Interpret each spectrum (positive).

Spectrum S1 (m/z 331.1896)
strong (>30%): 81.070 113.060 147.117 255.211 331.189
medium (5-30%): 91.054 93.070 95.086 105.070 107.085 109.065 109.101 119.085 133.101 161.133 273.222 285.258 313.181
Likely formula C18H28O4 ([M+Na]+, ion C18H28NaO4+). Confidence 0.74. Elutes at 294 s.
Annotated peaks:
- 81.070: C6H9+
- 91.054: C7H7+
- 93.070: C7H9+
- 95.086: C7H11+
- 105.070: C8H9+
- 107.085: C8H11+
- 109.065: C7H9O+
- 109.101: C8H13+
- 113.060: C6H9O2+
- 119.085: C9H11+
- 133.101: C10H13+
- 147.117: C11H15+
- 161.133: C12H17+
- 331.189: C18H28NaO4+ precursor

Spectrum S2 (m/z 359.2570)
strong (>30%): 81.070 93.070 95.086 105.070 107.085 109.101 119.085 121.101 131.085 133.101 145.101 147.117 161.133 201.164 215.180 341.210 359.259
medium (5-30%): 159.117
Ion formula probably C23H35O3+. Confidence 0.73. Elutes at 300 s.
Annotated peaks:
- 81.070: C6H9+
- 93.070: C7H9+
- 95.086: C7H11+
- 105.070: C8H9+
- 107.085: C8H11+
- 109.101: C8H13+
- 119.085: C9H11+
- 121.101: C9H13+
- 131.085: C10H11+
- 133.101: C10H13+
- 145.101: C11H13+
- 147.117: C11H15+
- 159.117: C12H15+
- 161.133: C12H17+
- 201.164: C15H21+
- 215.180: C16H23+
- 359.259: C23H35O3+ precursor

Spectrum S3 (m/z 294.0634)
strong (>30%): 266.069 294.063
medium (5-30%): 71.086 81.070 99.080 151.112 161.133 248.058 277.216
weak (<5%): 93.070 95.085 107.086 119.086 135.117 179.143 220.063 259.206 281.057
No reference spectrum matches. Ranked ion formulas (unconfirmed): C10H16NO7S+, score 0.42. Mass differences fit CO to 266.069. By mass alone: 99.080 C6H11O+, 81.070 C6H9+, 71.086 C5H11+. Elutes at 309 s.

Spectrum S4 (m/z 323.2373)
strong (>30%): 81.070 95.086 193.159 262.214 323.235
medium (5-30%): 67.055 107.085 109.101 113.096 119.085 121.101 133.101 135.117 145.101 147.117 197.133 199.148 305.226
Ion formula probably C23H31O+. Confidence 0.54. Elutes at 310 s.
Chance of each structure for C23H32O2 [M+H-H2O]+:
- C#CC1(OC(C)=O)CCC2C3CCC4CC=CCC4(C)C3CCC21C, p=0.16
- not listed, p=0.84
Annotated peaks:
- 67.055: C5H7+
- 81.070: C6H9+
- 95.086: C7H11+
- 107.085: C8H11+
- 109.101: C8H13+
- 113.096: C7H13O+
- 119.085: C9H11+
- 121.101: C9H13+
- 133.101: C10H13+
- 135.117: C10H15+
- 145.101: C11H13+
- 147.117: C11H15+
- 193.159: C13H21O+
- 197.133: C15H17+
- 199.148: C15H19+
- 305.226: C23H29+
- 323.235: C23H31O+ precursor

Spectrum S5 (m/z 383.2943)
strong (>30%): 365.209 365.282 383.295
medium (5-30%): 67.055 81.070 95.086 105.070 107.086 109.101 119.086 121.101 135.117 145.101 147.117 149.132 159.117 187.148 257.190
Ion formula C26H39O2+; adduct and structure open. Class: Steroids and steroid derivatives. Confidence 1.00. Elutes at 323 s.
Annotated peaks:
- 67.055: C5H7+
- 81.070: C6H9+
- 95.086: C7H11+
- 105.070: C8H9+
- 107.086: C8H11+
- 109.101: C8H13+
- 119.086: C9H11+
- 121.101: C9H13+
- 135.117: C10H15+
- 145.101: C11H13+
- 147.117: C11H15+
- 149.132: C11H17+
- 159.117: C12H15+
- 187.148: C14H19+
- 257.190: C18H25O+
- 383.295: C26H39O2+ precursor

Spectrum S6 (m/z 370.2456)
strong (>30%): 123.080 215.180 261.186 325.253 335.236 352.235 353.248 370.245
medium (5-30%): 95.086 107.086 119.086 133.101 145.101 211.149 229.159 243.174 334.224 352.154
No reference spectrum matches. No formula scored well. Mass differences fit H2O to 352.235, 2 H2O to 334.224. By mass alone: 145.101 C11H13+, 133.101 C10H13+, 123.080 C8H11O+, 119.086 C9H11+, 107.086 C8H11+, 95.086 C7H11+. Elutes at 326 s.

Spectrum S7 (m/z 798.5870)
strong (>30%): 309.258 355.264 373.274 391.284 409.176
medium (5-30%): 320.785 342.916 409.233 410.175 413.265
Ion formula probably C48H80NO8+. This ion alone may not settle the call. Confidence 0.56. Elutes at 329 s.
Annotated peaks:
- 309.258: C23H33+
- 355.264: C24H35O2+
- 373.274: C24H37O3+
- 391.284: C24H39O4+

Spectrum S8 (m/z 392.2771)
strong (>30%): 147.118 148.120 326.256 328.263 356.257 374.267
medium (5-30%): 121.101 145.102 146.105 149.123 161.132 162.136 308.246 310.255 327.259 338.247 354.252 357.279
Ion formula probably C21H39NNaO4+. Elutes at 333 s.

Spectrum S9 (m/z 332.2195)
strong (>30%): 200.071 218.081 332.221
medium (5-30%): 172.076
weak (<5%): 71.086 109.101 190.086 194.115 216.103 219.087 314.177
Ion formula probably C18H31NNaO3+. This scan alone may not settle the call. Some main peaks are unassigned, so the spectrum may be mixed. Elutes at 341 s.

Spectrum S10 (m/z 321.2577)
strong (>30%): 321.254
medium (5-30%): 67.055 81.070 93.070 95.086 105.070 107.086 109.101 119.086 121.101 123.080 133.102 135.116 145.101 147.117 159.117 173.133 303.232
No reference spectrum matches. No formula scored well. By mass alone: 173.133 C13H17+, 159.117 C12H15+, 147.117 C11H15+, 145.101 C11H13+, 135.116 C10H15+, 133.102 C10H13+, 121.101 C9H13+, 119.086 C9H11+, 109.101 C8H13+, 107.086 C8H11+, 105.070 C8H9+, 95.086 C7H11+, 93.070 C7H9+, 81.070 C6H9+, 67.055 C5H7+. Elutes at 348 s.

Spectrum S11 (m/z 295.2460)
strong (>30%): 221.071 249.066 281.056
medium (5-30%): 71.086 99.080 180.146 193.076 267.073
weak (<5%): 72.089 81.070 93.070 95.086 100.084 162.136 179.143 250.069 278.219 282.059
Ion formula C18H32NO2+; adduct and structure open. The selected precursor is its M+1 isotope peak. Elutes at 355 s.

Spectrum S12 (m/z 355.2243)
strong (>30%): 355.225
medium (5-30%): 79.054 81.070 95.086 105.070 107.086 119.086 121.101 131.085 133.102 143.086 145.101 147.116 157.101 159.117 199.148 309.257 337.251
Ion formula probably C21H32NaO3+. Confidence 0.84. Elutes at 363 s.
Chance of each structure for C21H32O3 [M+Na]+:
- 17alpha-hydroxypregnenolone, CC(=O)C1(O)CCC2C3CC=C4CC(O)CCC4(C)C3CCC21C, p=0.11
- oxymetholone, CC12CC(=CO)C(=O)CC1CCC1C2CCC2(C)C1CCC2(C)O, p=0.05
- not listed, p=0.84
Annotated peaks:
- 79.054: C6H7+
- 81.070: C6H9+
- 95.086: C7H11+
- 105.070: C8H9+
- 107.086: C8H11+
- 119.086: C9H11+
- 121.101: C9H13+
- 131.085: C10H11+
- 133.102: C10H13+
- 143.086: C11H11+
- 145.101: C11H13+
- 147.116: C11H15+
- 157.101: C12H13+
- 159.117: C12H15+
- 199.148: C15H19+
- 355.225: C21H32NaO3+ precursor

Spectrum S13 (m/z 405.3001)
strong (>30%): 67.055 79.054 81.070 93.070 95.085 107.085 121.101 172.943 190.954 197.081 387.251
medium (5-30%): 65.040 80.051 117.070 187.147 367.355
Ion formula probably C25H41O4+. Confidence 0.82. Elutes at 365 s.
Annotated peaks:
- 65.040: C5H5+
- 67.055: C5H7+
- 79.054: C6H7+
- 81.070: C6H9+
- 93.070: C7H9+
- 95.085: C7H11+
- 107.085: C8H11+
- 117.070: C9H9+
- 121.101: C9H13+
- 187.147: C14H19+
- 197.081: C10H13O4+

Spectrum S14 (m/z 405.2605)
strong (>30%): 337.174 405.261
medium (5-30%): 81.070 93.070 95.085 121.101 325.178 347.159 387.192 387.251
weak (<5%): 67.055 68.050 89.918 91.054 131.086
Likely formula C22H38O5 ([M+Na]+, ion C22H38NaO5+). This scan alone may not settle the call. Confidence 0.72. Elutes at 369 s.
Chance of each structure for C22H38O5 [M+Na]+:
- misoprostol, CCCCC(C)(O)CC=CC1C(O)CC(=O)C1CCCCCCC(=O)OC, p=0.30
- CCCCCC(O)C=CC1C(O)CC(=O)C1CCCCCCC(=O)OCC, p=0.11
- 1a,1b-dihomo Prostaglandin E1, CCCCCC(O)C=CC1C(O)CC(=O)C1CCCCCCCCC(=O)O, p=0.06
- 14-F2-dihomo-IsoP, CCCCCC=CCC(O)C=CC1C(O)CC(O)C1CCCCCC(=O)O, p=0.04
- not listed, p=0.49
Annotated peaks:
- 67.055: C5H7+
- 81.070: C6H9+
- 91.054: C7H7+
- 93.070: C7H9+
- 95.085: C7H11+
- 121.101: C9H13+
- 131.086: C10H11+
- 387.251: C22H36NaO4+
- 405.261: C22H38NaO5+ precursor

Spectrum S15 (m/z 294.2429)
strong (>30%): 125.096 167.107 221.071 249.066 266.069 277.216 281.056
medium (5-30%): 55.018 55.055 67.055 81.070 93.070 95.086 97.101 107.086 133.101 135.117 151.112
Ion formula probably C18H32NO2+. Confidence 0.82. Elutes at 378 s.
Annotated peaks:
- 55.018: C3H3O+
- 55.055: C4H7+
- 67.055: C5H7+
- 81.070: C6H9+
- 93.070: C7H9+
- 95.086: C7H11+
- 97.101: C7H13+
- 107.086: C8H11+
- 125.096: C8H13O+
- 133.101: C10H13+
- 135.117: C10H15+
- 151.112: C10H15O+
- 167.107: C10H15O2+
- 277.216: C18H29O2+

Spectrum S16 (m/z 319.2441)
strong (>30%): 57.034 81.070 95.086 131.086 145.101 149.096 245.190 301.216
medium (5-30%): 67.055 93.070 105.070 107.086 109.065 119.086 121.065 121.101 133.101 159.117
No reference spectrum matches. No formula scored well. By mass alone: 159.117 C12H15+, 145.101 C11H13+, 133.101 C10H13+, 131.086 C10H11+, 121.101 C9H13+, 119.086 C9H11+, 109.065 C7H9O+, 107.086 C8H11+, 105.070 C8H9+, 95.086 C7H11+, 93.070 C7H9+, 81.070 C6H9+, 67.055 C5H7+, 57.034 C3H5O+. Elutes at 378 s.

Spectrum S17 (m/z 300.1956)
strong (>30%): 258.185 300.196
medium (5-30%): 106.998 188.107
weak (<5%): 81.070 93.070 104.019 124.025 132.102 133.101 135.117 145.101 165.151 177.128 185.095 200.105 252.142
Ion formula probably C19H26NO2+. Confidence 0.76. Elutes at 384 s.
Chance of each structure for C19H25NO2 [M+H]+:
- (2,3,8-trimethyl-6-pentan-3-ylquinolin-4-yl) acetate, CCC(CC)c1cc(C)c2nc(C)c(C)c(OC(C)=O)c2c1, p=0.10
- (2,3,8-trimethyl-6-pentylquinolin-4-yl) acetate, CCCCCc1cc(C)c2nc(C)c(C)c(OC(C)=O)c2c1, p=0.06
- CC12CCC(=O)C=C1NCC1C3CCCC3(C=C=O)CCC12, p=0.04
- not listed, p=0.80
Annotated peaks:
- 188.107: C12H14NO+
- 258.185: C17H24NO+
- 300.196: C19H26NO2+ precursor

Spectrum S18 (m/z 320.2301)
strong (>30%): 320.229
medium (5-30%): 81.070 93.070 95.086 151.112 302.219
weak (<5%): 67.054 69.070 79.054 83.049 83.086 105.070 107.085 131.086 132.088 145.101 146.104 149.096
Ion formula C20H31O3+; adduct and structure open. The selected precursor is its M+1 isotope peak. Confidence 0.95. Elutes at 385 s.

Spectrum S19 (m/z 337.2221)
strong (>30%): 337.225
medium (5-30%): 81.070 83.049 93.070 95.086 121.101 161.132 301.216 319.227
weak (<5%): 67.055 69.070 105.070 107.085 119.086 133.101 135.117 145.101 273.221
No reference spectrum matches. No formula scored well. By mass alone: 135.117 C10H15+, 133.101 C10H13+, 121.101 C9H13+, 119.086 C9H11+, 107.085 C8H11+, 105.070 C8H9+, 95.086 C7H11+, 93.070 C7H9+, 83.049 C5H7O+, 81.070 C6H9+, 69.070 C5H9+, 67.055 C5H7+. Elutes at 394 s.

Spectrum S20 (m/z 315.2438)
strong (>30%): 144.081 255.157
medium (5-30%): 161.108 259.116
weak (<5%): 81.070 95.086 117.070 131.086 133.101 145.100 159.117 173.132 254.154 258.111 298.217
Likely tryptamine-C10:0, CCCCCCCCCC(=O)NCCc1c[nH]c2ccccc12 or a close isomer (C20H30N2O, [M+H]+). Class: Indoles and derivatives. Confidence 0.73. Elutes at 396 s.
Chance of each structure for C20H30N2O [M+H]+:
- tryptamine-C10:0, CCCCCCCCCC(=O)NCCc1c[nH]c2ccccc12, p=0.22
- not listed, p=0.78
Annotated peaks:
- 81.070: C6H9+
- 144.081: C10H10N+
- 161.108: C10H13N2+
- 298.217: C20H28NO+

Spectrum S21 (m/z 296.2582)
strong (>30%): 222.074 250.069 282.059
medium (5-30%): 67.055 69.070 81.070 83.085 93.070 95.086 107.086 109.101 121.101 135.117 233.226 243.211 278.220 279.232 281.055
Ion formula C18H34NO2+; adduct and structure open. This scan alone may not settle the call. Some main peaks are unassigned, so the spectrum may be mixed. Elutes at 398 s.

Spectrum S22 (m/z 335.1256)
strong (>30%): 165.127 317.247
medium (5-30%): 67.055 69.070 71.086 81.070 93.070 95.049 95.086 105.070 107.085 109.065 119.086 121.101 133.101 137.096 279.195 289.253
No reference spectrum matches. No formula scored well. By mass alone: 165.127 C11H17O+, 137.096 C9H13O+, 133.101 C10H13+, 121.101 C9H13+, 119.086 C9H11+, 109.065 C7H9O+, 107.085 C8H11+, 105.070 C8H9+, 95.086 C7H11+, 95.049 C6H7O+, 93.070 C7H9+, 81.070 C6H9+, 71.086 C5H11+, 69.070 C5H9+, 67.055 C5H7+. Elutes at 406 s.

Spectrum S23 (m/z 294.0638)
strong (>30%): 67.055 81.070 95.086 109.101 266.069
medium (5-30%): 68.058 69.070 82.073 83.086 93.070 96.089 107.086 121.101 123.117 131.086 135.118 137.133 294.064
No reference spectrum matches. Ranked ion formulas (unconfirmed): C10H16NO7S+, score 0.80; C13H13ClN3O3+, score 0.17. Top candidate: [M+H]+ of C10H15NO7S. If C10H16NO7S+: fragment formulas: 266.069 C9H16NO6S+, 135.118 C10H15+, 131.086 C10H11+, 123.117 C9H15+, 121.101 C9H13+, 109.101 C8H13+, 107.086 C8H11+, 95.086 C7H11+, 93.070 C7H9+, 83.086 C6H11+, 81.070 C6H9+, 69.070 C5H9+, 67.055 C5H7+. Mass differences fit CO to 266.069. Elutes at 425 s.

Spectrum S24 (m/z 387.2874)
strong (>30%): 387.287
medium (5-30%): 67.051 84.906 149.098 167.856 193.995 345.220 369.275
Ion formula C23H40NaO3+; adduct and structure open. This ion alone may not settle the call. Elutes at 437 s.

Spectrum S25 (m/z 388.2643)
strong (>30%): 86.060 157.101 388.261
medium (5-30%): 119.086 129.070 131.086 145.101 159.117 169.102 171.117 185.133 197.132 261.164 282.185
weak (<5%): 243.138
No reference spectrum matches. Ranked ion formulas (unconfirmed): C27H34NO+, score 0.79. Top candidate: [M+H]+ of C27H33NO. If C27H34NO+: assigned ions: 282.185 C19H24NO+, 261.164 C20H21+, 197.132 C15H17+, 185.133 C14H17+, 171.117 C13H15+, 169.102 C13H13+, 159.117 C12H15+, 157.101 C12H13+, 145.101 C11H13+, 131.086 C10H11+, 129.070 C10H9+, 119.086 C9H11+, 86.060 C4H8NO+. Elutes at 445 s.

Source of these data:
Source given for the study: environmental samples
Acquired on: Q Exactive
Sample: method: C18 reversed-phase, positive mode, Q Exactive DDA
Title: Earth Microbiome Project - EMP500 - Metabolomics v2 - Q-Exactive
